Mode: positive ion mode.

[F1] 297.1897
89.0602 | 0.697 C4H9O2+
103.0757 | 0.875 C5H11O2+
123.0918 | 0.304
133.0859 | 0.331
147.1014 | 0.158 C7H15O3+
149.0709 | 1.000
150.0746 | 0.100
151.0868 | 0.091
251.1499 | 0.138 C11H23O6+ (loss of C2H6O)
253.0546 | 0.253
Likely formula C13H28O7 ([M+H]+, ion C13H29O7+). Confidence 0.99. Retention 2.5 min.
Structure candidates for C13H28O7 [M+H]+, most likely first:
- hexaethylene glycol monomethyl ether, COCCOCCOCCOCCOCCOCCO (0.53)
- something else (0.47)

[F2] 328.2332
89.0603 | 0.090 C4H9O2+
103.0757 | 1.000 C5H11O2+
104.0804 | 0.059
123.0933 | 0.099
123.1185 | 0.061 C9H15+
137.1073 | 0.274
147.1015 | 0.365 C7H15O3+
149.0727 | 0.071
202.1107 | 0.061
311.2108 | 0.068 C14H31O7+ (loss of NH3)
[M+NH4]+ of C14H30O7; best candidate, uncertain: COCCOCCOCCOCCOCCOCCOC. Confidence 0.69. Retention 2.5 min.
Structure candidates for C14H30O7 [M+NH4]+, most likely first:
- COCCOCCOCCOCCOCCOCCOC (0.69)
- something else (0.31)

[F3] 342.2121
89.0602 | 0.429 C4H9O2+
103.0757 | 1.000 C5H11O2+
123.0919 | 0.126
133.0859 | 0.351
147.1015 | 0.292 C7H15O3+
149.0708 | 0.120
177.1121 | 0.104 C8H17O4+
297.1904 | 0.434 C13H29O7+ (loss of CH3NO)
298.1939 | 0.087
342.2121 | 0.082 C14H32NO8+ (precursor)
[M+NH4]+ of C14H28O8; a weak lead is COCCOCCOCCOCCOCCOCCOC=O or something close to it. Confidence 0.51. Retention 2.5 min.
Structure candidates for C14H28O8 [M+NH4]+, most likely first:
- COCCOCCOCCOCCOCCOCCOC=O (0.33)
- something else (0.67)

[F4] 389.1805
83.0496 | 0.046 C5H7O+
111.0443 | 0.094 C6H7O2+
140.0682 | 0.111
149.0233 | 1.000 C8H5O3+
155.0701 | 0.611
156.0734 | 0.072
167.0338 | 0.103 C8H7O4+
173.0807 | 0.206
217.1068 | 0.121
389.1791 | 0.921 C18H29O9+ (precursor)
[M+H]+ of C18H28O9; best candidate, uncertain: 1,4,7,14,17-pentaoxacyclotricosane-8,13,18,23-tetrone, O=C1CCCCC(=O)OCCOC(=O)CCCCC(=O)OCCOCCO1. Confidence 0.63. Retention 2.5 min.
Structure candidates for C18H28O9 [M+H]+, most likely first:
- 1,4,7,14,17-pentaoxacyclotricosane-8,13,18,23-tetrone, O=C1CCCCC(=O)OCCOC(=O)CCCCC(=O)OCCOCCO1 (0.63)
- something else (0.37)

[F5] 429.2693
87.0445 | 0.069 C4H7O2+
89.0602 | 0.952 C4H9O2+
90.0634 | 0.044
103.0757 | 1.000 C5H11O2+ from *CCOCCOC
104.0790 | 0.068
133.0859 | 0.490
147.1015 | 0.250 C7H15O3+ from *CCOCCOCCOC
177.1120 | 0.102 C8H17O4+
[M+H]+ of C19H40O10, probably nonaethylene glycol monomethyl ether, COCCOCCOCCOCCOCCOCCOCCOCCOCCO. Class: Organooxygen compounds. Confidence 0.76. Retention 2.5 min.
Structure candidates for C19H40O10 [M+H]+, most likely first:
- nonaethylene glycol monomethyl ether, COCCOCCOCCOCCOCCOCCOCCOCCOCCO (0.76)
- something else (0.24)

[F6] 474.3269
89.0602 | 0.764 C4H9O2+
103.0757 | 1.000 C5H11O2+
104.0791 | 0.057
133.0859 | 0.663
147.1014 | 0.464 C7H15O3+
177.1120 | 0.223 C8H17O4+
221.1383 | 0.056 C10H21O5+
429.2690 | 0.269 C19H41O10+ (loss of C2H7N)
430.2726 | 0.087
474.3268 | 0.406 C21H48NO10+ (precursor)
Likely formula C21H44O10 ([M+NH4]+, ion C21H48NO10+). Class: Organooxygen compounds. A better scan would help confirm this. Confidence 0.91. Retention 2.5 min.

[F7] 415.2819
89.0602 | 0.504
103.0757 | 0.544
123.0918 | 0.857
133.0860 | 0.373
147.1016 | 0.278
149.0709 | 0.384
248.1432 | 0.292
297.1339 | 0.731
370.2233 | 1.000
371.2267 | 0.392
Mass differences fit C2H7N to 370.2233. Low-mass fragments fit 89.0602 C4H9O2+. Commonly read as 89.0602 (polyethylene glycol unit), though other structures fit. Retention 2.6 min.

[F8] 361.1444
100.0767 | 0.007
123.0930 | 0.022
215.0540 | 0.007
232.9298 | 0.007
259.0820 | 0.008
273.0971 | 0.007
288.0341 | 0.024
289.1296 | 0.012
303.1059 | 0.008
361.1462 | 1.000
Tentative composition C14H26NaO9+. A better scan would help confirm this. Retention 2.6 min.

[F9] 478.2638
87.0447 | 0.151 C4H7O2+
103.0763 | 0.145 C5H11O2+
111.0456 | 0.229 C6H7O2+
120.9634 | 0.142
149.1975 | 0.184
155.0720 | 1.000
173.0829 | 0.171
355.0051 | 0.168
433.2163 | 0.762
457.5049 | 0.164
Tentative composition C20H41NNaO10+. Another ion of the same compound would help confirm this. Confidence 0.85. Retention 2.6 min.

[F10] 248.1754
100.1125 | 1.000 C6H14N+
111.0443 | 0.389
115.0755 | 0.307
123.0918 | 0.495 C7H11N2+
129.0547 | 0.231
149.0709 | 0.319 C8H9N2O+ (loss of C6H13N)
161.0810 | 0.228
187.0966 | 0.202
217.1103 | 0.204
248.1756 | 0.438 C14H22N3O+ (precursor)
Likely formula C14H21N3O ([M+H]+, ion C14H22N3O+). Confidence 0.73. Retention 2.6 min.
Structure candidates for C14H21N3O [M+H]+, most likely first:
- 1-(3-amino-4-methylphenyl)-3-cyclohexylurea, Cc1ccc(NC(=O)NC2CCCCC2)cc1N (0.11)
- 1-(5-amino-2-methylphenyl)-3-cyclohexylurea, Cc1ccc(N)cc1NC(=O)NC1CCCCC1 (0.09)
- 1-(3-amino-2-methylphenyl)-3-cyclohexylurea, Cc1c(N)cccc1NC(=O)NC1CCCCC1 (0.08)
- something else (0.72)

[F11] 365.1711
111.0443 | 0.176 C6H7O2+
149.0709 | 0.238 C8H9N2O+
155.0701 | 1.000
175.0501 | 0.342 C9H7N2O2+
193.0970 | 0.225 C10H13N2O2+
213.1020 | 0.739 C13H13N2O+
215.1179 | 0.252 C13H15N2O+
259.1074 | 0.943 C14H15N2O3+
260.1108 | 0.179
365.1705 | 0.566 C18H25N2O6+ (precursor)
Likely formula C18H24N2O6 ([M+H]+, ion C18H25N2O6+). Confidence 0.89. Retention 2.6 min.

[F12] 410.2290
149.0709 | 0.072 C8H9N2O+
155.0701 | 0.359
175.0500 | 0.101 C9H7N2O2+
193.0972 | 0.070 C10H13N2O2+
213.1020 | 0.222 C13H13N2O+
215.1181 | 0.085 C13H15N2O+
259.1075 | 0.442
260.1111 | 0.091
365.1703 | 1.000 C18H25N2O6+ (loss of C2H7N)
366.1737 | 0.232
Tentative composition C20H32N3O6+. Confidence 0.53. Retention 2.6 min.

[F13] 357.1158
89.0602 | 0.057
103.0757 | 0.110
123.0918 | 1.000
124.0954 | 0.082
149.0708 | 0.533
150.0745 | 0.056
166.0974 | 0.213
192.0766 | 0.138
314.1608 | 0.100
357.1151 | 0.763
Low-mass fragments fit 89.0602 C4H9O2+. Retention 2.6 min.

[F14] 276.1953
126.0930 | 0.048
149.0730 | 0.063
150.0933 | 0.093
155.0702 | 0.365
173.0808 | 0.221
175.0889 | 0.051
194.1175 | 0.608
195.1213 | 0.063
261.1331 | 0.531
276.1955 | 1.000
The ion is C15H27NNaO2+. Another ion of the same compound would help confirm this. Retention 2.6 min.

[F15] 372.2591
89.0602 | 0.047 C4H9O2+ from *COCCOC
103.0757 | 1.000 C5H11O2+ from *CCOCCOC
104.0790 | 0.066
133.0859 | 0.044
147.1015 | 0.377 C7H15O3+ from *CCOCCOCCOC
355.2325 | 0.044 C16H35O8+ (loss of NH3)
372.2590 | 0.101 C16H38NO8+ (precursor)
[M+NH4]+ of C16H34O8, probably COCCOCCOCCOCCOCCOCCOCCOC. Class: Organooxygen compounds. Confidence 0.80. Retention 2.6 min.
Structure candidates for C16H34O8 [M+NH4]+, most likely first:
- COCCOCCOCCOCCOCCOCCOCCOC (0.80)
- something else (0.20)

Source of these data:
Organism or sample type: Homo sapiens
Acquired on: Q Exactive
Preparation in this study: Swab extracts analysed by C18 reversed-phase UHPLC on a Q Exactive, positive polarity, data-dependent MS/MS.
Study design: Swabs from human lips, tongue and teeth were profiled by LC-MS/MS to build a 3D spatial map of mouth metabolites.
Material: mouth swab
Method: C18 RP-UHPLC, Q Exactive, positive mode
Dataset: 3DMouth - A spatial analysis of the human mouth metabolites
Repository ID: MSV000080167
